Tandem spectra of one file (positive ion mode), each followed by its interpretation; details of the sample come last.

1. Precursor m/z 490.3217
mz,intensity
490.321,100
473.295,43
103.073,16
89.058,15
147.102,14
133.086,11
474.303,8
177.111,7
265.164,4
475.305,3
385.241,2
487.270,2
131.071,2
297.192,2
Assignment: Ion formula probably C21H48NO11+. A better scan would help confirm this. Elutes at 4.1 min.

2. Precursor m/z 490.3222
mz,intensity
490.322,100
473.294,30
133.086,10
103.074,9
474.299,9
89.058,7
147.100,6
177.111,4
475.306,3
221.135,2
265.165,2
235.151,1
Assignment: Precursor loses NH3 to 473.294. By mass alone: 133.086 C6H13O3+. Ranked ion formulas (unconfirmed): C25H45N3NaO5+, score 0.09. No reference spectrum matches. Elutes at 4.1 min.

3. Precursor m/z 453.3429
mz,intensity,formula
453.343,100,C24H45N4O4+ (precursor)
435.334,12,
210.148,7,C12H20NO2+
182.154,6,C11H20NO+
209.164,5,C12H21N2O+
326.279,5,C18H36N3O2+ (C6H9NO2 lost)
436.334,4,
336.229,3,
100.112,2,C6H14N+
226.189,2,
183.153,1,
227.177,1,
337.244,1,
435.281,1,
211.161,1,
111.043,1,C6H7O2+
227.197,1,
128.069,1,C6H10NO2+
417.333,1,
437.341,1,
Assignment: Ion formula probably C24H45N4O4+. Another ion of the same compound would help confirm this. Elutes at 4.1 min.

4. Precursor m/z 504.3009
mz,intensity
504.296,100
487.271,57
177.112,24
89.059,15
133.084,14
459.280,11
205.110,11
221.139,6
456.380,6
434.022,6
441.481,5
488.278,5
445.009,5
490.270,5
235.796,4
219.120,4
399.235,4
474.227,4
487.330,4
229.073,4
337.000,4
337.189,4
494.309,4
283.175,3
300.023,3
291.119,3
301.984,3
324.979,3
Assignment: Precursor loses NH3 to 487.271. By mass alone: 89.059 C4H9O2+. No confident formula. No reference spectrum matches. Elutes at 4.1 min.

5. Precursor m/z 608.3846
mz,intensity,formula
608.383,100,
591.354,30,C26H55O14+ (NH3 lost)
133.085,24,C6H13O3+
89.058,15,
592.359,12,
177.111,9,
491.289,3,
605.382,3,
265.168,2,
87.042,2,
353.215,2,
221.138,2,
321.090,1,
437.991,1,
441.262,1,
379.183,1,
503.312,1,
545.831,1,
146.022,1,
593.376,1,
Assignment: Likely HO-PEG13-OH, OCCOCCOCCOCCOCCOCCOCCOCCOCCOCCOCCOCCOCCO (C26H54O14, [M+NH4]+). Class: Organooxygen compounds. A better scan would help confirm this. Elutes at 4.1 min.
Chance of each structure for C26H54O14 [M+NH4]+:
  0.80 HO-PEG13-OH, OCCOCCOCCOCCOCCOCCOCCOCCOCCOCCOCCOCCOCCO
  0.20 not listed

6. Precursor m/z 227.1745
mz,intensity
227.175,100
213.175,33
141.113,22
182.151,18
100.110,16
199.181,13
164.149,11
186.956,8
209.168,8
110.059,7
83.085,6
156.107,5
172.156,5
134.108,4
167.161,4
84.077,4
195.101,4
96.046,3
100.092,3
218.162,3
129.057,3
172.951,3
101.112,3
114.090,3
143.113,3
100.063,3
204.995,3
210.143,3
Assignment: By mass alone: 83.085 C6H11+. No confident formula. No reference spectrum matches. Elutes at 4.1 min.

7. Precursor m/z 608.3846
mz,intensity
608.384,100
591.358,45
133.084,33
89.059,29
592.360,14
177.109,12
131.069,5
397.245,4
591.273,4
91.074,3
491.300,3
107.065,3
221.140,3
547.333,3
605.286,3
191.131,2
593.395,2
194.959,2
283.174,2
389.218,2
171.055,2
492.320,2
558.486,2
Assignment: Ion formula C26H58NO14+; adduct and structure open. A better scan would help confirm this. Elutes at 4.1 min.

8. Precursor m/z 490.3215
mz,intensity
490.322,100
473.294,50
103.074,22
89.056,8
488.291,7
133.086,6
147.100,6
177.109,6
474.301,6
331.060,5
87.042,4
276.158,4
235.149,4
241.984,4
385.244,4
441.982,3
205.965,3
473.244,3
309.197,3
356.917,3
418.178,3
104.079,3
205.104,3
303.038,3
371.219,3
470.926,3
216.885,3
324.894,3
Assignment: Precursor loses NH3 to 473.294. By mass alone: 147.100 C7H15O3+, 133.086 C6H13O3+. No confident formula. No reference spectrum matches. Elutes at 4.1 min.

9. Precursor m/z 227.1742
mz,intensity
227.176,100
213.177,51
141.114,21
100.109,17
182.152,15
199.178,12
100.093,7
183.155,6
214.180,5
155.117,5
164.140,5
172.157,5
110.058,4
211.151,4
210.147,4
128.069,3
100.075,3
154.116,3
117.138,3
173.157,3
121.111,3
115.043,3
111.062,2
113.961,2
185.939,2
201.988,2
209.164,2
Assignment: Precursor loses CO to 199.178, CH3NO to 182.152. By mass alone: 155.117 C8H15N2O+, 117.138 C6H17N2+, 100.075 C5H10NO+. No confident formula. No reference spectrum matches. Elutes at 4.1 min.

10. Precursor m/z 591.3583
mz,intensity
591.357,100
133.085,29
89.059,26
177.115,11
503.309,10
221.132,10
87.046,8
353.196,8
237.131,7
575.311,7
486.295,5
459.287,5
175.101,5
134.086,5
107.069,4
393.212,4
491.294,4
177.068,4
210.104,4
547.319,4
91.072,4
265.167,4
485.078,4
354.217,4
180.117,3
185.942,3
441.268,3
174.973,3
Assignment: Likely HO-PEG13-OH, OCCOCCOCCOCCOCCOCCOCCOCCOCCOCCOCCOCCOCCO (C26H54O14, [M+H]+). Elutes at 4.1 min.

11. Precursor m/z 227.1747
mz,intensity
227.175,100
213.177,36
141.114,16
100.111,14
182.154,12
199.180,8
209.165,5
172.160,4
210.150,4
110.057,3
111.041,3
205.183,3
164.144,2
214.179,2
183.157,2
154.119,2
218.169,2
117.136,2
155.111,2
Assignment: Precursor loses CO to 199.180. By mass alone: 100.111 C6H14N+. No confident formula. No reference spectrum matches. Elutes at 4.1 min.

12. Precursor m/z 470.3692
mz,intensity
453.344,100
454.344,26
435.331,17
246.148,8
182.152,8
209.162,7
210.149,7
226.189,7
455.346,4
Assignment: Ion formula C24H48N5O4+; adduct and structure open. Elutes at 4.1 min.

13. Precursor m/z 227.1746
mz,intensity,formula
227.175,100,C12H23N2O2+ (precursor)
213.176,43,
100.111,21,C6H14N+ (C6H9NO2 lost)
182.153,17,C11H20NO+ (CH3NO lost)
141.114,17,
199.179,11,C11H23N2O+ (CO lost)
172.156,6,
210.147,5,C12H20NO2+ (NH3 lost)
100.092,4,
83.084,3,C6H11+ (C6H12N2O2 lost)
128.069,3,C6H10NO2+ (C6H13N lost)
83.047,3,
111.042,3,
82.064,2,C5H8N+ (C7H15NO2 lost)
209.163,2,C12H21N2O+ (H2O lost)
218.169,2,
225.154,2,
Assignment: Ion formula C12H23N2O2+; adduct and structure open. Elutes at 4.1 min.

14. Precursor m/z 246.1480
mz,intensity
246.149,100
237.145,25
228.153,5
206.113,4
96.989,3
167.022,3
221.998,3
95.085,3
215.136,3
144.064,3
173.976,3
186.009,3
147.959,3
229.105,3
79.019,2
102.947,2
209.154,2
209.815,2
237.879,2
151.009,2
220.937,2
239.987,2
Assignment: By mass alone: 95.085 C7H11+. No confident formula. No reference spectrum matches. Elutes at 4.1 min.

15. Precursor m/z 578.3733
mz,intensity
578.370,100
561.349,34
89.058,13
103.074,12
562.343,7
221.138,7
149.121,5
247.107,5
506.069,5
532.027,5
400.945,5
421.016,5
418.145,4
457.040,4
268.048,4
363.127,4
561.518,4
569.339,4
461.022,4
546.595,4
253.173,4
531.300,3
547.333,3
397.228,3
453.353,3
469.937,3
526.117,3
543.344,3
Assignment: Ion formula C25H56NO13+; adduct and structure open. A better scan would help confirm this. Elutes at 4.2 min.

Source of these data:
MS platform: maXis
Study design: Standards and controls accompanying a study of the metabolome of Belizean sediment. The runs include pure compound standards, a resin blank and sediment extracts made with different solvents.
Run details: method: maXis; run type: blank
Title: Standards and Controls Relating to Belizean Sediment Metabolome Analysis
